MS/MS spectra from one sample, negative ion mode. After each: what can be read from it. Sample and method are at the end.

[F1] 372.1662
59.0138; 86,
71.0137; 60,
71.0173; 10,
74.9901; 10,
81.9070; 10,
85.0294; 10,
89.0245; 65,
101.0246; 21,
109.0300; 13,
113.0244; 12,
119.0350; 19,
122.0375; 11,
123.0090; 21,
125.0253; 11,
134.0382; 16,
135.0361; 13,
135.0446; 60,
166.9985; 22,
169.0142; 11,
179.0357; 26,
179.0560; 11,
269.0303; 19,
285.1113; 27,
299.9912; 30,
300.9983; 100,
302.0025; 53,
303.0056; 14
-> Ion formula probably C17H26NO8-. Estimated probability 0.83. CE 27.5.
Peak assignments: m/z 179.0560 C6H11O6-; m/z 179.0357 C9H7O4-; m/z 169.0142 C7H5O5-; m/z 135.0446 C8H7O2-; m/z 134.0382 C8H6O2-•; m/z 125.0253 C6H5O3-; m/z 122.0375 C7H6O2-•; m/z 119.0350 C4H7O4-; m/z 113.0244 C5H5O3-; m/z 109.0300 C6H5O2-; m/z 101.0246 C4H5O3-; m/z 89.0245 C3H5O3-; m/z 85.0294 C4H5O2-; m/z 71.0137 C3H3O2-; m/z 59.0138 C2H3O2-

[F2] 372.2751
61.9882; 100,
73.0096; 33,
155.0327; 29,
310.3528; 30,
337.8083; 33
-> Ion formula probably C20H38NO5-. CE 27.5.

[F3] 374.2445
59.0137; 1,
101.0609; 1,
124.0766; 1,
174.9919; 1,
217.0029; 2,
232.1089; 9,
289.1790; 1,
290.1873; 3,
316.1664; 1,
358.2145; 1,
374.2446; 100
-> Ion C21H32N3O3-, likely [M-H]- of C21H33N3O3; structure open. Class: Benzene and substituted derivatives. Estimated probability 0.80. CE 27.5.
Candidates for C21H33N3O3 [M-H]-, with the chance of each: CC(C)(C)C(=O)Nc1cc(NC(=O)C(C)(C)C)cc(NC(=O)C(C)(C)C)c1: 0.47; CC(C)(C)C(=O)Nc1ccc(NC(=O)C(C)(C)C)c(NC(=O)C(C)(C)C)c1: 0.04; N-[3,5-bis(2-methylbutanoylamino)phenyl]-2-methylbutanamide, CCC(C)C(=O)Nc1cc(NC(=O)C(C)CC)cc(NC(=O)C(C)CC)c1: 0.04; other: 0.45
Peak assignments: m/z 374.2446 C21H32N3O3- (precursor); m/z 358.2145 C20H28N3O3- loss of CH4; m/z 316.1664 C17H22N3O3- loss of C4H10; m/z 290.1873 C16H24N3O2- loss of C5H8O; m/z 289.1790 C16H23N3O2-•; m/z 232.1089 C12H14N3O2-; m/z 124.0766 C7H10NO-; m/z 101.0609 C5H9O2-; m/z 59.0137 C2H3O2-

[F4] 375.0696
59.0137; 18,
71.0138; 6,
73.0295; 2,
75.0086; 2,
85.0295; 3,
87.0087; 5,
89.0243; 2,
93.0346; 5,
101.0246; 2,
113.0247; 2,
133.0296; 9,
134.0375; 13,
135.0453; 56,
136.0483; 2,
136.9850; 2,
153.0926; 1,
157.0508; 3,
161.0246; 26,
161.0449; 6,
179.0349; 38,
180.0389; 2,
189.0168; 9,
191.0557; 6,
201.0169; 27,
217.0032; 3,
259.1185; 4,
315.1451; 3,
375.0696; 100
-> Formula candidates: C11H20O12P- 0.57. Top candidate: [M-H]- of C11H21O12P. Under C11H20O12P-: main product ions: 201.0169 C4H10O7P-, 191.0557 C7H11O6-, 189.0168 C3H10O7P-, 179.0349 C9H7O4-, 161.0449 C6H9O5-, 161.0246 C9H5O3-, 157.0508 C7H9O4-, 135.0453 C8H7O2-, 133.0296 C8H5O2-, 113.0247 C5H5O3-, 101.0246 C4H5O3-, 93.0346 C6H5O-, 87.0087 C3H3O3-, 85.0295 C4H5O2-, 73.0295 C3H5O2-, 71.0138 C3H3O2-, 59.0137 C2H3O2-. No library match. CE 27.5.

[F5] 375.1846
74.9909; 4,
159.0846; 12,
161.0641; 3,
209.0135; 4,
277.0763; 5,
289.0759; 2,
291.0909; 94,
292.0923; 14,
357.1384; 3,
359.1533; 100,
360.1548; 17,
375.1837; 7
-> Formula candidates: C18H31O6S- 0.27. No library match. CE 27.5.

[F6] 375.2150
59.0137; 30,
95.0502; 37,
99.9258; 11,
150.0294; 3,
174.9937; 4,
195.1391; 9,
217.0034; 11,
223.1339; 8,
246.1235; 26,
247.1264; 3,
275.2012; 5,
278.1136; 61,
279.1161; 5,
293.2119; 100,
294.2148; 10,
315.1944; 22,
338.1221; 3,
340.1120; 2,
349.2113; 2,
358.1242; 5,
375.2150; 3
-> Losses from the precursor: C2H4O2 to 315.1944. Fragments with one fitting formula: 95.0502 C6H7O-, 59.0137 C2H3O2-. No formula scored well. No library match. CE 27.5.

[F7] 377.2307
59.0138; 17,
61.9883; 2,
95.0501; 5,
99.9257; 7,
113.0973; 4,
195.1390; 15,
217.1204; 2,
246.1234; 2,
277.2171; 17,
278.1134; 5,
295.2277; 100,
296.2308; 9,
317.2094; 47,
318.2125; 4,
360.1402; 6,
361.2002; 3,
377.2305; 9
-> Losses from the precursor: C2H4O2 to 317.2094. Fragments with one fitting formula: 59.0138 C2H3O2-. No formula scored well. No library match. CE 27.5.

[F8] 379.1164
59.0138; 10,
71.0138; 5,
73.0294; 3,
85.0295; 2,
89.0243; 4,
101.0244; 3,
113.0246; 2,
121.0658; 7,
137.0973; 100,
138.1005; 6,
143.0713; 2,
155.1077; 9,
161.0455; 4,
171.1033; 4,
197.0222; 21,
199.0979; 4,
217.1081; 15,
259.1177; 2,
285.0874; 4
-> Ion formula probably C16H24ClO8-. Estimated probability 0.65. CE 27.5.
Peak assignments: m/z 217.1081 C10H17O5-; m/z 199.0979 C10H15O4-; m/z 197.0222 C6H10ClO5-; m/z 171.1033 C9H15O3-; m/z 155.1077 C9H15O2-; m/z 137.0973 C9H13O-; m/z 121.0658 C8H9O-; m/z 89.0243 C3H5O3-; m/z 71.0138 C3H3O2-; m/z 59.0138 C2H3O2-

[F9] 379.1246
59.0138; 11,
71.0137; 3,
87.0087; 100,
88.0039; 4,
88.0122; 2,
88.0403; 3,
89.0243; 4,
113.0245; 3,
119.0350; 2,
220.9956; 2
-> Ion C15H23O11-, likely [M-H]- of C15H24O11; structure open. Estimated probability 0.79. CE 27.5.
Peak assignments: m/z 89.0243 C3H5O3-; m/z 87.0087 C3H3O3-; m/z 59.0138 C2H3O2-

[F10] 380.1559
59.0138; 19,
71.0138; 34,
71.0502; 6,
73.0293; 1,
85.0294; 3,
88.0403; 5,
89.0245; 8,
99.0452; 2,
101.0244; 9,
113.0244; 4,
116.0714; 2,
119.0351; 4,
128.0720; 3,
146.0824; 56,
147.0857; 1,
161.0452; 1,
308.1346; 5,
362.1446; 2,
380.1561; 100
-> [M-H]- of C15H27NO10; probably CC(C)(COC1OC(CO)C(O)C(O)C1O)C(O)C(=O)NCCC(=O)O or a near isomer. Class: Fatty Acyls. Estimated probability 0.71. CE 27.5.
Candidates for C15H27NO10 [M-H]-, with the chance of each: CC(C)(COC1OC(CO)C(O)C(O)C1O)C(O)C(=O)NCCC(=O)O: 0.71; other: 0.29
Peak assignments: m/z 380.1561 C15H26NO10- (precursor); m/z 308.1346 C12H22NO8- loss of C3H4O2; m/z 146.0824 C6H12NO3-; m/z 128.0720 C6H10NO2-; m/z 119.0351 C4H7O4-; m/z 113.0244 C5H5O3-; m/z 101.0244 C4H5O3-; m/z 89.0245 C3H5O3-; m/z 88.0403 C3H6NO2-; m/z 85.0294 C4H5O2-; m/z 71.0502 C4H7O-; m/z 71.0138 C3H3O2-; m/z 59.0138 C2H3O2-

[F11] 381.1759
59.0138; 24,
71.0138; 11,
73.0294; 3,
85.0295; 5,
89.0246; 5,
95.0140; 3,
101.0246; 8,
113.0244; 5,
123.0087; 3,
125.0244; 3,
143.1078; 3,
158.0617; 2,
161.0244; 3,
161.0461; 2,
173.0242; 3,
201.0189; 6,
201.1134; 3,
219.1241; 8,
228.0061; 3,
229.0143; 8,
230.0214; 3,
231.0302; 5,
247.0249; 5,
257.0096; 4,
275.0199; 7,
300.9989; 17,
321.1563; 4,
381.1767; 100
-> Losses from the precursor: C6H10O5 to 219.1241, C6H12O6 to 201.1134. Fragments with one fitting formula: 143.1078 C8H15O2-, 125.0244 C6H5O3-, 113.0244 C5H5O3-, 101.0246 C4H5O3-, 95.0140 C5H3O2-, 89.0246 C3H5O3-, 85.0295 C4H5O2-, 73.0294 C3H5O2-, 71.0138 C3H3O2-, 59.0138 C2H3O2-. Often a marker: 113.0244 (hexuronic acid or hexose fragment), 89.0246 (lactate); isomers are possible. No formula scored well. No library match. CE 27.5.

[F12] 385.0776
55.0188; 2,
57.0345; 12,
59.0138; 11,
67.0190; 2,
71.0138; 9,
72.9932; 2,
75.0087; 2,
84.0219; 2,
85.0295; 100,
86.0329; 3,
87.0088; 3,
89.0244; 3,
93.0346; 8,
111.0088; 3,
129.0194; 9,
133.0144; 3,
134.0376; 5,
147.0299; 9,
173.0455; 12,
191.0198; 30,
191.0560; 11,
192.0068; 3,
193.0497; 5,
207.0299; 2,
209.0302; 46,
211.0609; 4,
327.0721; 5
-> [M-H]- of C16H18O11, probably O-Feruloylgalactaric acid, COc1cc(C=CC(=O)OC(C(=O)O)C(O)C(O)C(O)C(=O)O)ccc1O. Class: Organooxygen compounds. Estimated probability 0.80. CE 27.5.
Candidates for C16H18O11 [M-H]-, with the chance of each: O-Feruloylgalactaric acid, COc1cc(C=CC(=O)OC(C(=O)O)C(O)C(O)C(O)C(=O)O)ccc1O: 0.80; other: 0.20
Peak assignments: m/z 327.0721 C14H15O9- loss of C2H2O2; m/z 211.0609 C10H11O5-; m/z 209.0302 C6H9O8- (*OC(C(=O)O)C(O)C(O)C(O)C(=O)O); m/z 193.0497 C10H9O4- (*OC(=O)C=Cc1ccc(O)c(OC)c1); m/z 191.0560 C7H11O6-; m/z 191.0198 C6H7O7- (*C(C(=O)O)C(O)C(O)C(O)C(=O)O); m/z 173.0455 C7H9O5-; m/z 147.0299 C5H7O5-; m/z 129.0194 C5H5O4-; m/z 93.0346 C6H5O-; m/z 85.0295 C4H5O2-; m/z 71.0138 C3H3O2-; m/z 59.0138 C2H3O2- acetate or sugar cross-ring ion; m/z 57.0345 C3H5O-

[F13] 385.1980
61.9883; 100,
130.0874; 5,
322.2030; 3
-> Ion formula probably C18H29N2O7-. Estimated probability 0.53. CE 27.5.
Peak assignments: m/z 130.0874 C6H12NO2-

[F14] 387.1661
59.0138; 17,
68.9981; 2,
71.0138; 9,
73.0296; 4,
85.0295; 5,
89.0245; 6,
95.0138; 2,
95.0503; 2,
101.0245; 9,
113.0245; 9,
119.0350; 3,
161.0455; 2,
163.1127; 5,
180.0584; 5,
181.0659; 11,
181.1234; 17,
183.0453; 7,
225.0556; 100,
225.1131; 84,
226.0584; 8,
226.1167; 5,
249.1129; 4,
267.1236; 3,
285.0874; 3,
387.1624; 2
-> Ion formula probably C18H27O9-. This spectrum alone may not be enough to confirm it. Estimated probability 0.69. CE 27.5.
Candidates for C18H28O9 [M-H]-, with the chance of each: CC(=O)OCC1OC(OCC=C(C)CCC=C(C)C(=O)O)C(O)C(O)C1O (in silico): 0.12; CC(=O)OCC1OC(OCC(C)=CCCC(C)=CC(=O)O)C(O)C(O)C1O (in silico): 0.03; other: 0.85
Peak assignments: m/z 387.1624 C18H27O9- (precursor); m/z 249.1129 C14H17O4-; m/z 225.1131 C12H17O4-; m/z 183.0453 C12H7O2-; m/z 181.1234 C11H17O2-; m/z 181.0659 C13H9O-; m/z 163.1127 C11H15O-; m/z 113.0245 C5H5O3-; m/z 101.0245 C4H5O3-; m/z 89.0245 C3H5O3-; m/z 85.0295 C4H5O2-; m/z 73.0296 C3H5O2-; m/z 71.0138 C3H3O2-; m/z 59.0138 C2H3O2-

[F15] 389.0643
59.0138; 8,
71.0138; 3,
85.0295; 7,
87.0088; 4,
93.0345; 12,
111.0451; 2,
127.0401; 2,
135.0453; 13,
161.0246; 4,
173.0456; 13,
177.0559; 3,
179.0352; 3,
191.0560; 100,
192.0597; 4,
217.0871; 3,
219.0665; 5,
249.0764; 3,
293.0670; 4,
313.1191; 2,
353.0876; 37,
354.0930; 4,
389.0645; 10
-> [M+Cl]- of C16H18O9; best candidate, uncertain: Chlorogenic Acid, O=C(C=Cc1ccc(O)c(O)c1)OC1CC(O)(C(=O)O)CC(O)C1O. Class: Organooxygen compounds. Estimated probability 0.54. CE 27.5.
Candidates for C16H18O9 [M+Cl]-, with the chance of each: Chlorogenic Acid, O=C(C=Cc1ccc(O)c(O)c1)OC1CC(O)(C(=O)O)CC(O)C1O: 0.54; Cryptochlorogenic acid, O=C(C=Cc1ccc(O)c(O)c1)OC1C(O)CC(O)(C(=O)O)CC1O: 0.14; 1-Caffeoylquinic acid, O=C(C=Cc1ccc(O)c(O)c1)OC1(C(=O)O)CC(O)C(O)C(O)C1: 0.08; O=C(C=Cc1ccc(O)c(O)c1)OC(=O)C1(O)CC(O)C(O)C(O)C1: 0.07; other: 0.17
Peak assignments: m/z 389.0645 C16H18ClO9- (precursor); m/z 353.0876 C16H17O9- loss of HCl; m/z 293.0670 C14H13O7- loss of C2H5ClO2; m/z 219.0665 C12H11O4-; m/z 191.0560 C7H11O6-; m/z 173.0456 C7H9O5-; m/z 135.0453 C8H7O2-; m/z 93.0345 C6H5O-; m/z 85.0295 C4H5O2-; m/z 59.0138 C2H3O2-

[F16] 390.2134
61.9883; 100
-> Ion formula probably C18H32NO8-. Estimated probability 0.83. CE 27.5.

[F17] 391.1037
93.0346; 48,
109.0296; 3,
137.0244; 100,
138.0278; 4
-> [M-H]- of C19H20O9; probably O=C(OC1C(Oc2ccc(O)cc2)OC(CO)C(O)C1O)c1ccc(O)cc1 or a near isomer. Class: Organooxygen compounds. Estimated probability 0.72. CE 27.5.
Candidates for C19H20O9 [M-H]-, with the chance of each: O=C(OC1C(Oc2ccc(O)cc2)OC(CO)C(O)C1O)c1ccc(O)cc1: 0.72; other: 0.28
Peak assignments: m/z 137.0244 C7H5O3-; m/z 93.0346 C6H5O-

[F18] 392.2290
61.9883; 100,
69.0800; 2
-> Ion formula probably C18H34NO8-. Estimated probability 0.83. CE 27.5.

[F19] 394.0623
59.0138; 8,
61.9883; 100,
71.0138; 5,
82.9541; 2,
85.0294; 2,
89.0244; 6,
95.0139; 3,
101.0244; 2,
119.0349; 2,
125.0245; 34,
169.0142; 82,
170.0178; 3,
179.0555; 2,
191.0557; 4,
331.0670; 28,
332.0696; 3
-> Formula candidates: C13H16NO13- 0.89. Under C13H16NO13-: main product ions: 169.0142 C7H5O5-, 125.0245 C6H5O3-, 89.0244 C3H5O3-, 71.0138 C3H3O2-, 59.0138 C2H3O2-. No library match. CE 27.5.

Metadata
Species named by the depositors: Bergenia purpurascens
MS platform: Q Exactive
Dataset: Reference metabolome of Bergenia purpurascens, several tissues, redundant spectra removed
